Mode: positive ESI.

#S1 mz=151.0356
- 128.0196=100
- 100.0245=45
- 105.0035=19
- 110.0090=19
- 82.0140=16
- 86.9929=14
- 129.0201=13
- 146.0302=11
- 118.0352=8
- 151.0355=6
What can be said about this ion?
Probably not a sample metabolite as such: magnesium adduct ion, MgC5H7N2O2+. Elutes at 5.1 min.

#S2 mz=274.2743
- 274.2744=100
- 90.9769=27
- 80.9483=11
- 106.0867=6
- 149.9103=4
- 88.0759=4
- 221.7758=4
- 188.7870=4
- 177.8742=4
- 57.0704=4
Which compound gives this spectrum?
Best ion formula, uncertain: C16H36NO2+. Elutes at 5.8 min.

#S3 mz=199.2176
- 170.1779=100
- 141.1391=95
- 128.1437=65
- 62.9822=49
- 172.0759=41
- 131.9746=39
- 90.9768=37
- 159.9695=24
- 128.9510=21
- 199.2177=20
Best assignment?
Small ions: 141.1391 C8H17N2+, 128.1437 C8H18N+. Ranked ion formulas (unconfirmed): C12H27N2+ (score 0.20, explains 39%). Elutes at 5.5 min.

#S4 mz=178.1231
- 178.1231=100 "C11H16NO+ (precursor)"
- 119.0494=42 "C8H7O+ (C3H9N lost)"
- 58.0657=19 "C3H8N+"
- 91.8922=10
- 91.0544=10 "C7H7+ (C4H9NO lost)"
- 88.0216=9
- 64.9780=9
- 113.9640=9
- 91.8898=7
- 73.0288=6
What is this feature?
The ion is C11H16NO+. This scan alone may not settle the call. Elutes at 5.6 min.
Chance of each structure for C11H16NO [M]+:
(2-formylphenyl)methyl-trimethylazanium, C[N+](C)(C)Cc1ccccc1C=O 17%
[(E)-2-(4-hydroxyphenyl)ethenyl]-trimethylazanium, C[N+](C)(C)C=Cc1ccc(O)cc1 8%
(3-formylphenyl)methyl-trimethylazanium, C[N+](C)(C)Cc1cccc(C=O)c1 4%
trimethyl(phenacyl)azanium, C[N+](C)(C)CC(=O)c1ccccc1 4%
not listed 67%

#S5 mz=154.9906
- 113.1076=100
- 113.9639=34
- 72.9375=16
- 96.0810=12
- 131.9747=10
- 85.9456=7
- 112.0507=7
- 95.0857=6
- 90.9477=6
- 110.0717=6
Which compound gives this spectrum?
Reads as inorganic or metal-containing ion. Elutes at 5.7 min.

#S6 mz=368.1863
- 251.0705=100 "C16H11O3+"
- 323.1289=23 "C20H19O4+ (C2H7N lost)"
- 252.0743=22
- 73.0653=16 "C4H9O+"
- 96.9221=14
- 90.9768=13
- 91.8921=8
- 324.1323=8
- 80.9481=8
- 357.7246=6
What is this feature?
Best ion formula, uncertain: C22H26NO4+. Elutes at 5.2 min.

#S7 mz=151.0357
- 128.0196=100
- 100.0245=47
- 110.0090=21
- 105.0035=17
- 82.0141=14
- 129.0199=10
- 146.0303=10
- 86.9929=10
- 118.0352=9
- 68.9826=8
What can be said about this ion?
Probably not a sample metabolite as such: magnesium adduct ion, MgC5H7N2O2+. Elutes at 5.5 min.

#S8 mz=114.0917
- 72.0812=100 "C4H10N+ (C2H2O lost)"
- 114.0917=44 "C6H12NO+ (precursor)"
- 71.0295=26
- 70.0656=20 "C4H8N+ (C2H4O lost)"
- 58.0657=18 "C3H8N+ (C3H4O lost)"
- 74.0968=17
- 96.0810=13 "C6H10N+ (H2O lost)"
- 55.0548=8 "C4H7+ (C2H5NO lost)"
- 98.0967=7
- 80.0347=6
Best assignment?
Likely formula C6H11NO ([M+H]+, ion C6H12NO+). Elutes at 5.7 min.
Chance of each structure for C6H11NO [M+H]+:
3-iminohexan-2-one, CCCC(=N)C(C)=O 8%
2-Acetylpyrrolidine, CC(=O)C1CCCN1 5%
5-iminohexan-2-one, CC(=N)CCC(C)=O 3%
not listed 84%

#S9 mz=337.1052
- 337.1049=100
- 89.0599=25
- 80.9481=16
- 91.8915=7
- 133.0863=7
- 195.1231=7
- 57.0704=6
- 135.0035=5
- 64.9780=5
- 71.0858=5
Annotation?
Best ion formula, uncertain: C18H18NaO5+. This ion alone may not settle the call. Elutes at 5.1 min.

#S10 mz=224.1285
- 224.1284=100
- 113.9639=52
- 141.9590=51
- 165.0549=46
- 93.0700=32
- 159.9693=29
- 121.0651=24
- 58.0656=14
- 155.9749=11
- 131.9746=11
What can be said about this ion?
The ion is C12H18NO3+. Elutes at 5.4 min.

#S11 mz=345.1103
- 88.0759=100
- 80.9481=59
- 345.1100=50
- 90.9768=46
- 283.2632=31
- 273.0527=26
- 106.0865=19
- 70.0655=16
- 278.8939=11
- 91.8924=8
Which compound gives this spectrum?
Small ions: 106.0865 C4H12NO2+, 88.0759 C4H10NO+, 70.0655 C4H8N+. Commonly read as 70.0655 (proline immonium), though other structures fit. Elutes at 5.4 min.

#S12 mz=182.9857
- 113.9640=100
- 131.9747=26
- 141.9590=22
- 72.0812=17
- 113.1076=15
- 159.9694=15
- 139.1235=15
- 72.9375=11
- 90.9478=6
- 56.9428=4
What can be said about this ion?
Reads as inorganic or metal-containing ion. Elutes at 5.4 min.

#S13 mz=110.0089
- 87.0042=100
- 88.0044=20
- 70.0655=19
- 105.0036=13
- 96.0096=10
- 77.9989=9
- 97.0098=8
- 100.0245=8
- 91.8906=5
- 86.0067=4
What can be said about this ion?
Probably not a sample metabolite as such: magnesium adduct ion, MgC3H4NO2+. Elutes at 5.5 min.

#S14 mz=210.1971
- 139.1234=100 "C8H15N2+ (C4H9N lost)"
- 167.1546=61 "C10H19N2+ (C2H5N lost)"
- 168.0771=24
- 80.9481=23
- 72.0812=16 "C4H10N+"
- 146.0301=14
- 100.1123=12 "C6H14N+"
- 141.1390=11 "C8H17N2+ (C4H7N lost)"
- 125.1077=10 "C7H13N2+ (C5H11N lost)"
- 96.0810=9 "C6H10N+"
What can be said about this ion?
Best ion formula, uncertain: C12H24N3+. Elutes at 5.2 min.

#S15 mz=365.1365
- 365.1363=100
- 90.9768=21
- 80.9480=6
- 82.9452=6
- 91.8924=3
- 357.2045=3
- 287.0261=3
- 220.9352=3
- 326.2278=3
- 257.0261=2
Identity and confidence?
Best ion formula, uncertain: C20H22NaO5+. This ion alone may not settle the call. Elutes at 5.6 min.

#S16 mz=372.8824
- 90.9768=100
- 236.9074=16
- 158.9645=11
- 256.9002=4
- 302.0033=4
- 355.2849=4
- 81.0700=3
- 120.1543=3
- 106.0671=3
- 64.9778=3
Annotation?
Reads as inorganic or metal-containing ion. Elutes at 5.5 min.

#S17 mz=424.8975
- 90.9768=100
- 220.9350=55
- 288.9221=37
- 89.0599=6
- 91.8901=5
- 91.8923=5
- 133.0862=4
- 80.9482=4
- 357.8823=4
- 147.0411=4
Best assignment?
Reads as inorganic or metal-containing ion. This scan alone may not settle the call. Elutes at 5.7 min.

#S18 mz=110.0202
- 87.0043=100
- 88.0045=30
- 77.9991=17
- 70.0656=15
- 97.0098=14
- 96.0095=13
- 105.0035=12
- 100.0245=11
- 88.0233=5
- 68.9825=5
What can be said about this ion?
Probably not a sample metabolite as such: magnesium adduct ion, MgC2H4N3O+. Elutes at 5.6 min.

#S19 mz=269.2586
- 269.2590=100 "C16H33N2O+ (precursor)"
- 73.0400=64 "C2H5N2O+"
- 135.0032=22
- 83.0858=21 "C6H11+"
- 97.1014=20 "C7H13+"
- 69.0703=17 "C5H9+"
- 61.0402=16
- 80.9481=15
- 226.2536=14 "C15H32N+ (HNCO lost)"
- 111.1172=11 "C8H15+"
Identity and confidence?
Best ion formula, uncertain: C16H33N2O+. Elutes at 5.1 min.

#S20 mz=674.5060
- 59.0497=100 "C3H7O+"
- 89.0598=38 "C4H9O2+"
- 159.1382=29 "C9H19O2+"
- 103.0754=27 "C5H11O2+"
- 57.0704=17 "C4H9+"
- 87.0806=12 "C5H11O+"
- 101.0963=11 "C6H13O+"
- 133.0864=10 "C6H13O3+"
- 115.1121=8 "C7H15O+"
- 542.9959=7
Best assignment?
Likely formula C33H68O12 ([M+NH4]+, ion C33H72NO12+). Class: Organooxygen compounds. Elutes at 5.1 min.

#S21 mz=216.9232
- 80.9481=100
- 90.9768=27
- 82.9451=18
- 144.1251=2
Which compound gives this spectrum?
Probably not a sample metabolite as such: salt cluster ion, C2O2ClF3Na3+. Elutes at 5.5 min.

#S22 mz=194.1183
- 194.1183=100 "C11H16NO2+ (precursor)"
- 135.0445=53 "C8H7O2+ (C3H9N lost)"
- 135.1173=19 "C10H15+ (CHNO2 lost)"
- 58.0657=16 "C3H8N+"
- 130.0173=13
- 89.0599=7
- 136.0479=6
- 126.9726=5
- 149.9617=5
- 93.0700=4 "C7H9+"
Annotation?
Best ion formula, uncertain: C11H16NO2+. Elutes at 5.3 min.
Chance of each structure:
(3-carboxyphenyl)methyl-trimethylazanium, C[N+](C)(C)Cc1cccc(C(=O)O)c1 as [M]+ 34%
(4-carboxyphenyl)methyl-trimethylazanium, C[N+](C)(C)Cc1ccc(C(=O)O)cc1 as [M]+ 12%
1,3-Benzodioxolylbutanamine, CCC(N)Cc1ccc2c(c1)OCO2 as [M+H]+ 5%
not listed 49%

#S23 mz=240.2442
- 100.1122=100 "C6H14N+"
- 240.2438=42 "C14H30N3+ (precursor)"
- 167.1545=34 "C10H19N2+ (C4H11N lost)"
- 198.2224=27 "C13H28N+ (CH2N2 lost)"
- 97.1014=21 "C7H13+"
- 69.0703=21 "C5H9+"
- 126.1281=21 "C8H16N+"
- 111.1171=20 "C8H15+"
- 90.9767=14
- 91.8901=13
What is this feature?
Likely formula C14H29N3 ([M+H]+, ion C14H30N3+). Elutes at 5.5 min.

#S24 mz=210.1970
- 139.1234=100 "C8H15N2+ (C4H9N lost)"
- 167.1546=55 "C10H19N2+ (C2H5N lost)"
- 168.0770=22
- 80.9481=13
- 72.0811=10 "C4H10N+"
- 146.0301=10
- 125.1077=9 "C7H13N2+ (C5H11N lost)"
- 141.1388=8 "C8H17N2+ (C4H7N lost)"
- 192.1024=8
- 98.0965=8 "C6H12N+"
Identity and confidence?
Best ion formula, uncertain: C12H24N3+. Elutes at 5.5 min.

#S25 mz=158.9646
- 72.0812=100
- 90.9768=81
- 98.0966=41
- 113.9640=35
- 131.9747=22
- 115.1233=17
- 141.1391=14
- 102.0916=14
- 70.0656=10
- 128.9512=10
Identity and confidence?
Reads as inorganic or metal-containing ion. This scan alone may not settle the call. Elutes at 5.2 min.

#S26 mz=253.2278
- 253.2278=100 "C15H29N2O+ (precursor)"
- 210.2221=28 "C14H28N+ (HNCO lost)"
- 212.2379=24
- 69.0703=18 "C5H9+"
- 83.0858=15 "C6H11+"
- 169.1337=14 "C9H17N2O+ (C6H12 lost)"
- 60.0450=12 "C2H6NO+"
- 95.0856=11 "C7H11+"
- 82.9452=9
- 140.1078=8 "C8H14NO+"
Best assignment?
Best ion formula, uncertain: C15H29N2O+. Elutes at 5.3 min.

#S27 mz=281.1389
- 133.0652=100 "C9H9O+"
- 82.9452=27
- 219.1746=27
- 240.2694=21
- 60.0450=15
- 83.0859=15 "C6H11+"
- 225.1029=13
- 97.1015=13 "C7H13+"
- 116.0532=11
- 134.0685=10
Identity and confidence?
Best ion formula, uncertain: C15H21O5+. Elutes at 5.1 min.

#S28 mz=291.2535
- 89.0599=100
- 90.9768=30
- 151.0968=28 "C6H15O4+"
- 57.0704=24 "C4H9+"
- 71.0859=21 "C5H11+"
- 85.1014=20 "C6H13+"
- 91.8902=19
- 133.0865=15
- 90.0632=8
- 170.0319=8
Annotation?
[M+H]+ of C16H34O4; probably 2-[2-(2-decoxyethoxy)ethoxy]ethanol, CCCCCCCCCCOCCOCCOCCO or a near isomer. Class: Organooxygen compounds. Elutes at 5.4 min.
Chance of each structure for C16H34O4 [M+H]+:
2-[2-(2-decoxyethoxy)ethoxy]ethanol, CCCCCCCCCCOCCOCCOCCO 72%
not listed 28%

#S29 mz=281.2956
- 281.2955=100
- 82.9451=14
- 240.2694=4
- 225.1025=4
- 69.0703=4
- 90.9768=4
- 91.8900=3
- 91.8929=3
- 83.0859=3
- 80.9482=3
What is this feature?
Small ions: 83.0859 C6H11+, 69.0703 C5H9+. Elutes at 5.3 min.

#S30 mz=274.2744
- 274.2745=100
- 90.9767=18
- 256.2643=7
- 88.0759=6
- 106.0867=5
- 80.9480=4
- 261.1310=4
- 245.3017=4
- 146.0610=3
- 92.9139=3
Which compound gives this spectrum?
The ion is C16H36NO2+. Elutes at 5.2 min.

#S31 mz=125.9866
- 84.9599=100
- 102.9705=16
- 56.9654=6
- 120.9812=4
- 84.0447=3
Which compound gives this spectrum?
Probably not a sample metabolite as such: calcium adduct ion, CaC3H4NO2+. Elutes at 5.3 min.

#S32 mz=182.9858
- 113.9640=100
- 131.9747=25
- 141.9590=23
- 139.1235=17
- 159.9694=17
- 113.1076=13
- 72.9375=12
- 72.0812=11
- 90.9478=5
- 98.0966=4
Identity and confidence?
Reads as inorganic or metal-containing ion. Elutes at 5.7 min.

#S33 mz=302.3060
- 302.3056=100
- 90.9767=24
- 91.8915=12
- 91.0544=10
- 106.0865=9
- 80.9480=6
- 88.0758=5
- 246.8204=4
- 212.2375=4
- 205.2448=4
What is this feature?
Best ion formula, uncertain: C18H40NO2+. Elutes at 5.2 min.

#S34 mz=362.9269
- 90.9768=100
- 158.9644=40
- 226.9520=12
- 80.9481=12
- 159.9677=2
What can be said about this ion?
Probably not a sample metabolite as such: salt cluster ion, C5H5O10Na6+. Elutes at 5.6 min.

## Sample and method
Source: Homo sapiens
Instrument: Q Exactive
Material: serum
Dataset: U19 T1000 Serum Untargeted Metabolomics
MassIVE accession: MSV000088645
